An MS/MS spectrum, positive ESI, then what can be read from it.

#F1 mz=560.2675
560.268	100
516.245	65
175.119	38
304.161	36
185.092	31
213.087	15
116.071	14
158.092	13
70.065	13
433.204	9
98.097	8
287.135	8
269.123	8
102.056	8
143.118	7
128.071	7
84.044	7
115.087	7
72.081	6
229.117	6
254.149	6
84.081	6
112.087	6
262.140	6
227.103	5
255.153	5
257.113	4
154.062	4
Fragments with one fitting formula: 158.092 C6H12N3O2+, 143.118 C7H15N2O+, 128.071 C6H10NO2+, 116.071 C5H10NO2+, 115.087 C5H11N2O+, 112.087 C5H10N3+, 102.056 C4H8NO2+, 98.097 C6H12N+, 84.081 C5H10N+, 84.044 C4H6NO+, 72.081 C4H10N+, 70.065 C4H8N+. Elutes at 2.7 min. Energy setting: 32.

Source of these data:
Species: Homo sapiens
Acquired on: Thermo Q Exactive HF-X Orbitrap
Clinical group: low semen quality
Material: seminal plasma
Birth outcome: Not-live birth
This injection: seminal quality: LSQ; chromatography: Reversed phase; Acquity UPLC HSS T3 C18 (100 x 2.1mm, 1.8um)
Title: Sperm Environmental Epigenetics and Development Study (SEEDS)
